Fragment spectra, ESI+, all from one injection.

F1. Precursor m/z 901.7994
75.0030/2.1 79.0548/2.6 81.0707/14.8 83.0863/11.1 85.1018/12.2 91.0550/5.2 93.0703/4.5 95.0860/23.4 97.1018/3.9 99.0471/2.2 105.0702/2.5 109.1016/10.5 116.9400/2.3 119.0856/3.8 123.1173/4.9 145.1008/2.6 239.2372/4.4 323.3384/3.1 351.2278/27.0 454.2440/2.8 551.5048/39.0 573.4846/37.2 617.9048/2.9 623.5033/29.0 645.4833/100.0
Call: Best ion formula, uncertain: C56H105N2O6+. This ion alone may not settle the call. Elutes at 1870 s.
Assigned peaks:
  81.0707 = C6H9+
  83.0863 = C6H11+
  85.1018 = C6H13+
  91.0550 = C7H7+
  93.0703 = C7H9+
  95.0860 = C7H11+
  109.1016 = C8H13+
  123.1173 = C9H15+
  239.2372 = C16H31O+
  551.5048 = C35H67O4+
  573.4846 = C32H65N2O6+
  623.5033 = C36H67N2O6+

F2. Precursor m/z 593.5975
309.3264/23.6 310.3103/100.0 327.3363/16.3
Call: Ion formula C38H77N2O2+; adduct and structure open. Elutes at 1870 s.

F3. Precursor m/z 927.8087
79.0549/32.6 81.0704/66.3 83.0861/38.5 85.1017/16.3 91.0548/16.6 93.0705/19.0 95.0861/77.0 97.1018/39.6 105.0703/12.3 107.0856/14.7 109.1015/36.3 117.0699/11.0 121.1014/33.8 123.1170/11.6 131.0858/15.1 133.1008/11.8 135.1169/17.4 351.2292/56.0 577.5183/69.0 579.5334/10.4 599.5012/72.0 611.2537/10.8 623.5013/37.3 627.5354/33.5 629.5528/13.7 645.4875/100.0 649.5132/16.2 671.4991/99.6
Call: Low-mass fragments fit 135.1169 C10H15+, 131.0858 C10H11+, 123.1170 C9H15+, 121.1014 C9H13+, 117.0699 C9H9+, 109.1015 C8H13+, 107.0856 C8H11+, 105.0703 C8H9+, 97.1018 C7H13+, 95.0861 C7H11+, 93.0705 C7H9+, 91.0548 C7H7+, 85.1017 C6H13+, 83.0861 C6H11+, 81.0704 C6H9+, 79.0549 C6H7+. Often a marker: 91.0548 (benzyl or tropylium); isomers are possible. No formula scored well. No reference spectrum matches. Elutes at 1870 s.

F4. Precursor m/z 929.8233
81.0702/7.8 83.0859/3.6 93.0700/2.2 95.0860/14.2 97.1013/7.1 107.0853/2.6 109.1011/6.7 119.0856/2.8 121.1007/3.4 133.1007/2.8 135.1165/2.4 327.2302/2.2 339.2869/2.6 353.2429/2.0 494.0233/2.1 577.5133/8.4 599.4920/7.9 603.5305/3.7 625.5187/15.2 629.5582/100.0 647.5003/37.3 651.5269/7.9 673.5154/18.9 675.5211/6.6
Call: Low-mass fragments fit 109.1011 C8H13+, 97.1013 C7H13+, 95.0860 C7H11+, 81.0702 C6H9+. No formula scored well. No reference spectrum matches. Elutes at 1871 s.

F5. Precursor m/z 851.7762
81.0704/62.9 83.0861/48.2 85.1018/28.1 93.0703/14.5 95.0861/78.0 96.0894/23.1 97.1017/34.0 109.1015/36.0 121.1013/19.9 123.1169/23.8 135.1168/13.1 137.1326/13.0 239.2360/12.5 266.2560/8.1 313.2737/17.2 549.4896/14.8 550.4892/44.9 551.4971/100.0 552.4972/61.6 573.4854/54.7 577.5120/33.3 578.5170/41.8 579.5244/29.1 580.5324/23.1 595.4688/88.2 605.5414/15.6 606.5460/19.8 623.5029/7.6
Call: Low-mass fragments fit 137.1326 C10H17+, 135.1168 C10H15+, 123.1169 C9H15+, 121.1013 C9H13+, 109.1015 C8H13+, 97.1017 C7H13+, 95.0861 C7H11+, 93.0703 C7H9+, 85.1018 C6H13+, 83.0861 C6H11+, 81.0704 C6H9+. No formula scored well. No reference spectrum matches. Elutes at 1873 s.

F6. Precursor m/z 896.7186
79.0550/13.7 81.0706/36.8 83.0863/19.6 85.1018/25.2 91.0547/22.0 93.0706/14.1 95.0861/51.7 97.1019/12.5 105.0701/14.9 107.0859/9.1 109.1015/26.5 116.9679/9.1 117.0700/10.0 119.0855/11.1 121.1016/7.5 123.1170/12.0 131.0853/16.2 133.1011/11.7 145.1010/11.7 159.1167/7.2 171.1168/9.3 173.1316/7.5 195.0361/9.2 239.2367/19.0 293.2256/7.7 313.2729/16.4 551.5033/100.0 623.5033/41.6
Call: Low-mass fragments fit 123.1170 C9H15+, 121.1016 C9H13+, 119.0855 C9H11+, 117.0700 C9H9+, 109.1015 C8H13+, 107.0859 C8H11+, 105.0701 C8H9+, 97.1019 C7H13+, 95.0861 C7H11+, 93.0706 C7H9+, 91.0547 C7H7+, 85.1018 C6H13+, 83.0863 C6H11+, 81.0706 C6H9+, 79.0550 C6H7+. Often a marker: 91.0547 (benzyl or tropylium); isomers are possible. No formula scored well. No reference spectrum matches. Elutes at 1873 s.

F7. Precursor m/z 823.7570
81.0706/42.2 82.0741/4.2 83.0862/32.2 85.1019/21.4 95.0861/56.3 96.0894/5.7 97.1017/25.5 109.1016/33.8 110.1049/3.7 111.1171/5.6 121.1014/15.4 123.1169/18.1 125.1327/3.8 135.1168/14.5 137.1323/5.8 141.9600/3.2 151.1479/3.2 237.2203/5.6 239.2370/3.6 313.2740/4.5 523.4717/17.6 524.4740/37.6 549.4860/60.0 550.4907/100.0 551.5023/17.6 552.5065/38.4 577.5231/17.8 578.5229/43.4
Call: Best ion formula, uncertain: C51H100NO6+. What was isolated is the M+1 isotope of that ion. Elutes at 1874 s.

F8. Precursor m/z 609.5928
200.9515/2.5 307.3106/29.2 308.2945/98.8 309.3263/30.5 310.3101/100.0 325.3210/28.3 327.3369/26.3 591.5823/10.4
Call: Ion formula C38H77N2O3+; adduct and structure open. Elutes at 1877 s.

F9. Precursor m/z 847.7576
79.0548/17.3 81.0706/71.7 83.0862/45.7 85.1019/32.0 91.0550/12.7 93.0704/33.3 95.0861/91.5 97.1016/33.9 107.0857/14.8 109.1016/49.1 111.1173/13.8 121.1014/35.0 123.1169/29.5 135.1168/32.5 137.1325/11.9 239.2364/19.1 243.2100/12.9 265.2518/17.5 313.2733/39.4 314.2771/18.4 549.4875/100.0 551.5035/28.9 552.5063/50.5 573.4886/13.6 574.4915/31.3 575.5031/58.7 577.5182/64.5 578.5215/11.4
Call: Ion formula C53H100NO6+; adduct and structure open. Class: Glycerolipids. What was isolated is the M+1 isotope of that ion. Elutes at 1878 s.

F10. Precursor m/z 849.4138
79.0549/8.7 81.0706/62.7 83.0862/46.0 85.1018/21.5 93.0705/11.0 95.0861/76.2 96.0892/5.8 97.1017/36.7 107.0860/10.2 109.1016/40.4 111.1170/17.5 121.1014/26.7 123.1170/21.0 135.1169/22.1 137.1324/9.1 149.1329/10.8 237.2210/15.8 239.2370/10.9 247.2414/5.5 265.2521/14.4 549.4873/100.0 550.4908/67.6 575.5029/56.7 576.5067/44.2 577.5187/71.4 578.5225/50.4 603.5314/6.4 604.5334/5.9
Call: Low-mass fragments fit 149.1329 C11H17+, 135.1169 C10H15+, 123.1170 C9H15+, 121.1014 C9H13+, 111.1170 C8H15+, 109.1016 C8H13+, 107.0860 C8H11+, 97.1017 C7H13+, 95.0861 C7H11+, 93.0705 C7H9+, 85.1018 C6H13+, 83.0862 C6H11+, 81.0706 C6H9+, 79.0549 C6H7+. No formula scored well. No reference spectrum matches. Elutes at 1880 s.

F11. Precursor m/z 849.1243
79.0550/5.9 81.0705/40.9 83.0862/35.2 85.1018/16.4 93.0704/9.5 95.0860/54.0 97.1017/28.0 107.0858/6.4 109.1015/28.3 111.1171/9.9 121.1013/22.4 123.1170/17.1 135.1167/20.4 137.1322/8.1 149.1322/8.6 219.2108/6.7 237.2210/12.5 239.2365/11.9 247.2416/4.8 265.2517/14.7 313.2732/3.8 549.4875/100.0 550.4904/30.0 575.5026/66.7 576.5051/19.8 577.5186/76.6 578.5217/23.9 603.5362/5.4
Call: Low-mass fragments fit 123.1170 C9H15+, 121.1013 C9H13+, 111.1171 C8H15+, 109.1015 C8H13+, 107.0858 C8H11+, 97.1017 C7H13+, 95.0860 C7H11+, 93.0704 C7H9+, 85.1018 C6H13+, 83.0862 C6H11+, 81.0705 C6H9+, 79.0550 C6H7+. No formula scored well. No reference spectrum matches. Elutes at 1881 s.

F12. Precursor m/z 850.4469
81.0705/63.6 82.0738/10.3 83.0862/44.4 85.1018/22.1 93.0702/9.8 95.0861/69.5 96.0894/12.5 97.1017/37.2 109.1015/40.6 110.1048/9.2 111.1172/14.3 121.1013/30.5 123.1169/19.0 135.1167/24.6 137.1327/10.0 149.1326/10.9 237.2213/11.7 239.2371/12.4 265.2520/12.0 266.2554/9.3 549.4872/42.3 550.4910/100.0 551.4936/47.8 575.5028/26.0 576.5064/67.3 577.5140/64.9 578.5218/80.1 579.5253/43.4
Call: Low-mass fragments fit 149.1326 C11H17+, 137.1327 C10H17+, 123.1169 C9H15+, 121.1013 C9H13+, 111.1172 C8H15+, 109.1015 C8H13+, 97.1017 C7H13+, 95.0861 C7H11+, 93.0702 C7H9+, 85.1018 C6H13+, 83.0862 C6H11+, 81.0705 C6H9+. No formula scored well. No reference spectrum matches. Elutes at 1881 s.

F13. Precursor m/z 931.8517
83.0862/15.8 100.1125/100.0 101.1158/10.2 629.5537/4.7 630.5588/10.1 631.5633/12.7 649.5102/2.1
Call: Low-mass fragments fit 100.1125 C6H14N+, 83.0862 C6H11+. No formula scored well. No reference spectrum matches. Elutes at 1882 s.

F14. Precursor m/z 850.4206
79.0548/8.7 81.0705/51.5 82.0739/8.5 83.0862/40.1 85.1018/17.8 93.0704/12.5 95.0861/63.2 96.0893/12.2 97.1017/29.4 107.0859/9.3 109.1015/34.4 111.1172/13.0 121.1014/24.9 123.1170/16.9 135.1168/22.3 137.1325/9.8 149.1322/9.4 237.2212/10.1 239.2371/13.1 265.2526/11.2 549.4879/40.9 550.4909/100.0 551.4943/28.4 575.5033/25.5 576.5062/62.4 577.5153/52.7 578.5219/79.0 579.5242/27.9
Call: Low-mass fragments fit 137.1325 C10H17+, 123.1170 C9H15+, 121.1014 C9H13+, 111.1172 C8H15+, 109.1015 C8H13+, 107.0859 C8H11+, 97.1017 C7H13+, 95.0861 C7H11+, 93.0704 C7H9+, 85.1018 C6H13+, 83.0862 C6H11+, 81.0705 C6H9+, 79.0548 C6H7+. No formula scored well. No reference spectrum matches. Elutes at 1884 s.

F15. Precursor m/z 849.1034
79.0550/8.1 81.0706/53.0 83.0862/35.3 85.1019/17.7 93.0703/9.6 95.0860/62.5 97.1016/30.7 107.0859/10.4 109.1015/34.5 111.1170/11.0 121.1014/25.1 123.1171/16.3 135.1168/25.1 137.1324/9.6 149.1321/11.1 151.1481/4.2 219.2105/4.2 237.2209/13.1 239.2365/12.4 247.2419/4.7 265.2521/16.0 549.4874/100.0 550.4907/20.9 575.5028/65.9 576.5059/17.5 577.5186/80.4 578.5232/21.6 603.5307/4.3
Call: Low-mass fragments fit 135.1168 C10H15+, 123.1171 C9H15+, 121.1014 C9H13+, 111.1170 C8H15+, 109.1015 C8H13+, 107.0859 C8H11+, 97.1016 C7H13+, 95.0860 C7H11+, 93.0703 C7H9+, 85.1019 C6H13+, 83.0862 C6H11+, 81.0706 C6H9+, 79.0550 C6H7+. No formula scored well. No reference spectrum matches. Elutes at 1884 s.

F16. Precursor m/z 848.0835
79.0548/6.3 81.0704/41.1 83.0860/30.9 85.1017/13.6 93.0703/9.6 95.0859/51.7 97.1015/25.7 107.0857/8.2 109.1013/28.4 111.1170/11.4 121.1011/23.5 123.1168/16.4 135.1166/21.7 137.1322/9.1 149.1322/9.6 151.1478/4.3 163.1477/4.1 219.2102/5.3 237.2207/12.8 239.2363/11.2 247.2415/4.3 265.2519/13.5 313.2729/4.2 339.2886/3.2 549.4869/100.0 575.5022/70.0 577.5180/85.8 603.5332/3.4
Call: Low-mass fragments fit 123.1168 C9H15+, 121.1011 C9H13+, 111.1170 C8H15+, 109.1013 C8H13+, 107.0857 C8H11+, 97.1015 C7H13+, 95.0859 C7H11+, 93.0703 C7H9+, 85.1017 C6H13+, 83.0860 C6H11+, 81.0704 C6H9+, 79.0548 C6H7+. No formula scored well. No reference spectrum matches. Elutes at 1886 s.

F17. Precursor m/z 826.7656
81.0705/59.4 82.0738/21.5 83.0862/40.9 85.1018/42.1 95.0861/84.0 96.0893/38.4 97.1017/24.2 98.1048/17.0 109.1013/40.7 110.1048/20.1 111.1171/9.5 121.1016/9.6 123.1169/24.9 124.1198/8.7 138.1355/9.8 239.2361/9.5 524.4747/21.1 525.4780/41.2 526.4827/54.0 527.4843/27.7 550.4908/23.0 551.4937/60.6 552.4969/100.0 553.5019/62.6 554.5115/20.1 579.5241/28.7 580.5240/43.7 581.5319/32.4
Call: Low-mass fragments fit 123.1169 C9H15+, 121.1016 C9H13+, 111.1171 C8H15+, 109.1013 C8H13+, 97.1017 C7H13+, 95.0861 C7H11+, 85.1018 C6H13+, 83.0862 C6H11+, 81.0705 C6H9+. No formula scored well. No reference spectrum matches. Elutes at 1887 s.

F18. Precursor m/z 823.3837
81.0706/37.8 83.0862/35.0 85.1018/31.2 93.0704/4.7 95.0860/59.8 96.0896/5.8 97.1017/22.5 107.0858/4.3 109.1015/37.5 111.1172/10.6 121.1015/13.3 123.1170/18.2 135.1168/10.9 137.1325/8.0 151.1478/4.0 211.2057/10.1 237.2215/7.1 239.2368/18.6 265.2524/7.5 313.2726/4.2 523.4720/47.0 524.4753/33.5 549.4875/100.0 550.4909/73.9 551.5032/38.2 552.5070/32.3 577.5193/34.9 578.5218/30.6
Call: Low-mass fragments fit 137.1325 C10H17+, 135.1168 C10H15+, 123.1170 C9H15+, 121.1015 C9H13+, 111.1172 C8H15+, 109.1015 C8H13+, 97.1017 C7H13+, 95.0860 C7H11+, 85.1018 C6H13+, 83.0862 C6H11+, 81.0706 C6H9+. No formula scored well. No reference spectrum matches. Elutes at 1889 s.

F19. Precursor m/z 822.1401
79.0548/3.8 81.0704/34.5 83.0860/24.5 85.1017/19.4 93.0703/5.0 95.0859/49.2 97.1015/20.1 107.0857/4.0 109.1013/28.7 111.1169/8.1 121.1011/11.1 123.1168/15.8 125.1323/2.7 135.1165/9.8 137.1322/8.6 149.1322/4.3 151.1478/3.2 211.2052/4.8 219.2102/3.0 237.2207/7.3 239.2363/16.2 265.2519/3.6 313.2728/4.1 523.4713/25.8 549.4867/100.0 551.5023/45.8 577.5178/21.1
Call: Low-mass fragments fit 123.1168 C9H15+, 121.1011 C9H13+, 111.1169 C8H15+, 109.1013 C8H13+, 97.1015 C7H13+, 95.0859 C7H11+, 85.1017 C6H13+, 83.0860 C6H11+, 81.0704 C6H9+. No formula scored well. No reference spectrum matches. Elutes at 1891 s.

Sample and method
Sample origin: Homo sapiens
Acquired on: Exactive (Thermo Scientific)
This injection: material: hepatoma cells; extract: chloroform/methanol; treatment: palmitate; strain: HepG2
Data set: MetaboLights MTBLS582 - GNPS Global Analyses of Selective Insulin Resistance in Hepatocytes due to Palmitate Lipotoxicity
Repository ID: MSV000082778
